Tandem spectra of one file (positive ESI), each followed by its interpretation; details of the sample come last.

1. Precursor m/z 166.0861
77.0387	3
91.0544	10	C7H7+ (loss of C2H5NO2)
92.0576	1
93.0697	5	C7H9+ (loss of C2H3NO2)
102.0461	3
103.0540	100	C8H7+ (loss of CH5NO2)
104.0574	10
107.0489	2
118.0653	3
119.0721	4
120.0805	97	C8H10N+ (loss of CH2O2)
121.0833	11
164.0930	1
Assignment: [M+H]+ of C9H11NO2; best candidate, uncertain: Phenylalanine, NC(Cc1ccccc1)C(=O)O. RT = 0.4 min.
Possible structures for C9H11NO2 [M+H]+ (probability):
Phenylalanine, NC(Cc1ccccc1)C(=O)O 0.67
other 0.33

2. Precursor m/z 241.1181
93.0448	26	C5H5N2+ (loss of C6H12O4)
95.0756	5
99.9452	5
109.0776	5
112.0417	7
120.0796	13	C8H10N+ (loss of C3H7NO4)
121.0405	83
121.0637	11	C8H9O+ (loss of C3H8N2O3)
122.0426	13
124.0949	5
126.0317	6
132.0868	6
134.0567	7
139.0491	100	C6H7N2O2+ (loss of C5H10O2)
140.0518	11
147.0910	7	C9H11N2+ (loss of C2H6O4)
150.0934	8
152.0721	5
152.1035	7
161.0916	5	C6H13N2O3+ (loss of C5H4O)
162.0565	15
164.0654	6
166.0968	5
176.0817	5
177.1123	5
178.0878	5
179.1140	6
181.0918	9
190.0367	6
193.0503	5
209.0917	18	C10H13N2O3+ (loss of CH4O)
211.1043	5
213.0303	18
222.0888	6
239.1007	6
241.1161	6	C11H17N2O4+ (precursor)
Assignment: Best ion formula, uncertain: C11H17N2O4+. RT = 0.5 min

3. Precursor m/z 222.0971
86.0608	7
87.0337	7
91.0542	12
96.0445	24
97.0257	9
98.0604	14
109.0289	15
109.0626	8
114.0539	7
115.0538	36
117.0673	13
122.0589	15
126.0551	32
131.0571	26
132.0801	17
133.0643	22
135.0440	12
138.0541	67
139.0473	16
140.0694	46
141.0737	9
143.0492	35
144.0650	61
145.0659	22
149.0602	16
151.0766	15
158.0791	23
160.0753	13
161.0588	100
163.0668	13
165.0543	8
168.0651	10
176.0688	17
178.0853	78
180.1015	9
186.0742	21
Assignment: Likely formula C8H15NO6 ([M+H]+, ion C8H16NO6+). RT = 0.3 min

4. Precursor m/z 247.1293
80.0505	10
84.0451	60	C4H6NO+ (loss of C6H13NO4)
86.0588	9	C4H8NO+ (loss of C6H11NO4)
93.0700	7	C7H9+ (loss of C3H10N2O5)
96.0443	24	C5H6NO+ (loss of C5H13NO4)
97.0306	20
102.0535	14
109.0267	16
110.1004	8
114.0548	12	C5H8NO2+ (loss of C5H11NO3)
115.0547	39	C9H7+ (loss of CH12N2O5)
120.0795	16	C8H10N+ (loss of C2H9NO5)
126.0545	51	C6H8NO2+ (loss of C4H11NO3)
130.0510	17
132.0515	11
138.0542	75	C7H8NO2+ (loss of C3H11NO3)
144.0194	8
144.0641	58
154.1193	8
156.1022	23	C8H14NO2+ (loss of C2H5NO3)
157.0823	8
158.1169	11	C8H16NO2+ (loss of C2H3NO3)
161.0776	8
162.0762	7	C6H12NO4+ (loss of C4H7NO)
173.1071	8
182.0805	7	C9H12NO3+ (loss of CH7NO2)
182.1221	21
183.1159	15
184.0965	100	C9H14NO3+ (loss of CH5NO2)
184.1346	19
185.0710	8
186.9672	7
194.0444	7
200.1283	70
228.9763	9
230.1028	8	C10H16NO5+ (loss of NH3)
Assignment: Best ion formula, uncertain: C10H19N2O5+. RT = 0.5 min.
Possible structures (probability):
gamma-glutamylvaline, CC(C)C(NC(=O)CCC(N)C(=O)O)C(=O)O as [M+H]+ 0.08
CC(=O)NC1C(OCCN)OC(CO)C(O)C1O as [M+H-H2O]+ 0.03
other 0.89

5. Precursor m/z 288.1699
85.0742	3
111.0537	4
115.0544	4	C9H7+ (loss of C7H15N3O2)
116.0713	3
119.0325	4
128.0618	7
129.0699	29	C10H9+ (loss of C6H13N3O2)
130.0713	6
139.0455	3
144.0787	18
144.1096	3
145.0621	4
150.0549	3
155.0698	5
156.0807	90	C11H10N+ (loss of C5H12N2O2)
157.0828	14
158.0922	4	C6H12N3O2+ (loss of C10H10)
166.0300	3
167.0733	11	C12H9N+•
168.0803	42	C12H10N+ (loss of C4H12N2O2)
169.0844	11
170.0804	6
172.9654	3
181.0789	5
183.0914	100	C12H11N2+ (loss of C4H11NO2)
184.0958	16
185.1080	7
194.0575	3
194.0837	3
211.0867	4
213.0751	3
213.1110	4
229.0974	28	C13H13N2O2+ (loss of C3H9N)
229.1380	5
230.0975	4
288.1718	4	C16H22N3O2+ (precursor)
Assignment: Best ion formula, uncertain: C16H22N3O2+. RT = 2.0 min

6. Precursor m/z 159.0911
79.0586	9
89.0395	6
102.9656	5
103.0530	15	C8H7+ (loss of C2H4N2)
105.0679	5
106.0725	5
115.0536	44	C9H7+ (loss of CH4N2)
116.0530	12
117.0577	100	C8H7N+•
118.0623	5
119.9792	6
128.0481	7
130.0640	60	C9H8N+ (loss of CH3N)
131.0723	13	C9H9N+•
132.0801	43	C9H10N+ (loss of HCN)
133.0799	7
136.9490	6
140.0480	11
141.0599	9
142.0621	10
142.0837	5
143.0710	18
Assignment: Likely formula C10H10N2 ([M+H]+, ion C10H11N2+). Likely class: Indoles and derivatives. This scan alone may not settle the call. RT = 0.9 min.
Possible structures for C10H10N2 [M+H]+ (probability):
1,2,3,4-tetrahydropyrrolo[2,3-b]indole, c1ccc2c3c([nH]c2c1)NCC3 0.35
3-(aziridin-2-yl)-1H-indole, c1ccc2c(C3CN3)c[nH]c2c1 0.13
2-(1H-indol-3-yl)ethanimine, N=CCc1c[nH]c2ccccc12 0.07
other 0.45

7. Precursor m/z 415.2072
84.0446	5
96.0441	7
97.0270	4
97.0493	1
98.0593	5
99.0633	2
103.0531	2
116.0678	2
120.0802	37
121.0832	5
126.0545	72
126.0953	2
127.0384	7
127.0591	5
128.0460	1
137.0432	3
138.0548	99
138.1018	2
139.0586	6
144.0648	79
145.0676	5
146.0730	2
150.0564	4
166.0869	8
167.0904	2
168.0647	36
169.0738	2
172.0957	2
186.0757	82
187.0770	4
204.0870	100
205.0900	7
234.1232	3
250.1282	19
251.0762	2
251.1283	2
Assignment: By mass alone: 144.0648 C6H10NO3+, 138.0548 C7H8NO2+, 120.0802 C8H10N+, 96.0441 C5H6NO+, 84.0446 C4H6NO+. RT = 0.5 min

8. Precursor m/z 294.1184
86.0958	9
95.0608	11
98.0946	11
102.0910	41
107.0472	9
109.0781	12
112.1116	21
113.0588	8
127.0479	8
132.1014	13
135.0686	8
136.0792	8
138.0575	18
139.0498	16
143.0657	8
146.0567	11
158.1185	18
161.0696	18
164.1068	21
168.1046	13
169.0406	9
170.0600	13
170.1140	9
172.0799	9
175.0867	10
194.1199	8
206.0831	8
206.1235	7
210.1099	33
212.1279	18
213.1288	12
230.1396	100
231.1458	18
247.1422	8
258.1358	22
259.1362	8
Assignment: The ion is C11H20NO8+. This scan alone may not settle the call. RT = 0.4 min

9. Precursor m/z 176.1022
84.0446	14	C4H6NO+ (loss of C2H8N2O2)
86.0584	12
96.0445	24	C5H6NO+ (loss of CH8N2O2)
97.0289	9	C5H5O2+ (loss of CH9N3O)
98.9758	7
102.0513	6
102.0936	7
113.0708	100	C5H9N2O+ (loss of CH5NO2)
114.0535	53
114.0740	11
115.0550	9
116.0707	17	C5H10NO2+ (loss of CH4N2O)
117.0588	6
120.9521	6
124.0764	7
128.0710	6
128.1089	11
131.1172	6
132.0851	6
133.0812	5
134.0830	5
148.0896	6
160.0788	9
Assignment: Likely formula C6H13N3O3 ([M+H]+, ion C6H14N3O3+). This scan alone may not settle the call. RT = 0.3 min.
Possible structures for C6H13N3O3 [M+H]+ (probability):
Citrulline, NC(=O)NCCCC(N)C(=O)O 0.25
5-Guanidino-2-hydroxypentanoic acid, N=C(N)NCCCC(O)C(=O)O 0.06
other 0.69

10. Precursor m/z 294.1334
84.0438	6	C4H6NO+
91.0507	6
98.0591	2
103.0551	23
110.0596	5	C6H8NO+ (loss of C9H12O4)
119.0520	3
119.0732	7
120.0799	100	C8H10N+ (loss of C7H10O5)
120.1263	3
121.0816	11
127.0656	4
129.0707	5
131.0509	5
138.0577	3
155.0703	3
168.0803	6	C12H10N+ (loss of C3H10O5)
170.0962	31	C12H12N+ (loss of C3H8O5)
171.0978	8
183.0629	3
184.0789	3
184.1118	19	C13H14N+ (loss of C2H6O5)
186.0938	21
187.0942	8
188.1065	6	C12H14NO+ (loss of C3H6O4)
200.8524	2
202.1212	4
203.1268	5
212.1081	19
213.1151	4
230.1193	23
230.1566	4
231.1285	3
232.1001	13
233.0989	4
248.1276	24	C14H18NO3+ (loss of CH2O2)
249.1336	4
Assignment: The ion is C15H20NO5+. This scan alone may not settle the call. RT = 1.3 min

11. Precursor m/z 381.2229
96.0429	9
97.0276	9	C5H5O2+
98.0598	16	C5H8NO+
98.0884	4
109.0811	4
112.1106	6
116.0700	6	C5H10NO2+
120.0782	5
121.0870	3
126.0542	100	C6H8NO2+
127.0374	8
132.0991	4
137.0446	6	C4H9O5+
138.0538	68	C7H8NO2+
139.0601	9
144.0656	89	C6H10NO3+
145.0707	7
150.0518	4
152.0755	4
156.0658	4	C7H10NO3+
168.0677	20	C11H8N2+•
169.0666	7
186.0764	84	C8H12NO4+ (loss of C8H21NO4)
187.0784	3
200.0193	4	C7H6NO6+ (loss of C9H27NO2)
204.0868	86	C8H14NO5+ (loss of C8H19NO3)
205.0907	12
206.0978	4
208.1028	4
223.0838	6
232.1212	5
250.1288	12	C10H20NO6+ (loss of C6H13NO2)
259.1105	5
261.1255	4
345.0257	5
379.1983	4
Assignment: Best ion formula, uncertain: C16H33N2O8+. RT = 0.4 min

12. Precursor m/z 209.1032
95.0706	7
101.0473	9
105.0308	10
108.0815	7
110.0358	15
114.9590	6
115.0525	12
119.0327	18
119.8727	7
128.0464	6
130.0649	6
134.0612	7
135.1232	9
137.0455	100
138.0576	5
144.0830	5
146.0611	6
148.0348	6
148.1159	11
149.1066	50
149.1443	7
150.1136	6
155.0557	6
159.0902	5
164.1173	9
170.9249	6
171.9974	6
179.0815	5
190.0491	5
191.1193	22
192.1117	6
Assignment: Likely formula C9H12N4O2 ([M+H]+, ion C9H13N4O2+). RT = 0.6 min

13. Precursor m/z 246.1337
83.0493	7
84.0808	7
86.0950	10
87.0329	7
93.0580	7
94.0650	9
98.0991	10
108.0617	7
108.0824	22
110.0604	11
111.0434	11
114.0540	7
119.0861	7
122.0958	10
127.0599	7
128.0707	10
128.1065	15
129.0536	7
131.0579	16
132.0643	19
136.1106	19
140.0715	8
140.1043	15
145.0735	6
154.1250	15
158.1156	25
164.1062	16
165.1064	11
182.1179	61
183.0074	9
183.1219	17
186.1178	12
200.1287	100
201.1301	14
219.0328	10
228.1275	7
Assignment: The ion is C11H20NO5+. This scan alone may not settle the call. RT = 0.4 min

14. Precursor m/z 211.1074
80.0408	4
93.0443	26	C5H5N2+ (loss of C5H10O3)
95.0619	9
98.0622	3
107.0486	4
120.0830	6
121.0389	100	C6H5N2O+ (loss of C4H10O2)
122.0376	5
125.0704	57	C6H9N2O+ (loss of C4H6O2)
126.0764	6
128.0289	4
130.0636	4
133.0388	4
134.0648	4
135.0534	5
135.0938	5
137.0426	7
139.0505	60	C6H7N2O2+ (loss of C4H8O)
140.0540	8
140.0833	9
150.0894	7
151.0865	4	C8H11N2O+ (loss of C2H4O2)
152.9023	4
156.9664	4
162.8998	4
163.0890	14
164.0895	4
166.0631	4
166.0975	6
169.0972	4
170.9024	4
176.9205	5
183.0798	4
191.0288	6
191.0763	3
195.0763	27	C9H11N2O3+ (loss of CH4)
Assignment: Likely formula C10H14N2O3 ([M+H]+, ion C10H15N2O3+). RT = 0.4 min

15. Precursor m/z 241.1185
84.0794	14
85.0799	1
93.0557	2
106.0664	7
107.0685	2
109.0756	1
117.0683	3
118.0664	5
119.0588	2
121.0731	2
122.0798	1
124.1135	1
130.0850	2
134.0959	100	C9H12N+ (loss of C2H5NO4)
135.1010	13
142.0853	1
148.0981	2
149.1058	3
152.1102	2
156.0998	1
160.0756	1
174.0971	1
192.0232	1
192.0794	2
197.0014	2
198.0507	2
201.0207	2
204.9594	1
205.0863	2
222.0990	2
Assignment: Best ion formula, uncertain: C11H17N2O4+. This scan alone may not settle the call. RT = 1.3 min

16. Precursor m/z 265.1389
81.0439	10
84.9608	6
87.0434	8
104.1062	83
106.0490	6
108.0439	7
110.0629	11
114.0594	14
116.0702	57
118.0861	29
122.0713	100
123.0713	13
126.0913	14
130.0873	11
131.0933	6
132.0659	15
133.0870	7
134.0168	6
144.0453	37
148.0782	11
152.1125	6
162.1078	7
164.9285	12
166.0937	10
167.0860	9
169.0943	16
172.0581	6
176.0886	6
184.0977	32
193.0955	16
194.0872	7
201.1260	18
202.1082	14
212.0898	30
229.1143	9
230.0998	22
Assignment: Best ion formula, uncertain: C10H21N2O6+. This scan alone may not settle the call. RT = 0.2 min

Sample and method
Organism or sample type: Mus musculus
Instrument: impact
Study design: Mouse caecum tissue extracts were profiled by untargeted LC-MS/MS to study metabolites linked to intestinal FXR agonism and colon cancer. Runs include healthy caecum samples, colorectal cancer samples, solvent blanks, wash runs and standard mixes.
This injection: method: C18 RP-UHPLC, Bruker Maxis Impact, positive ESI; material: caecum tissue; extract: methanol-water (1:1); health: healthy
Dataset: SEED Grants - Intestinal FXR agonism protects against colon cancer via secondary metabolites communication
Keywords: SEED Grants, Mouse, GNPS, Metabolomics
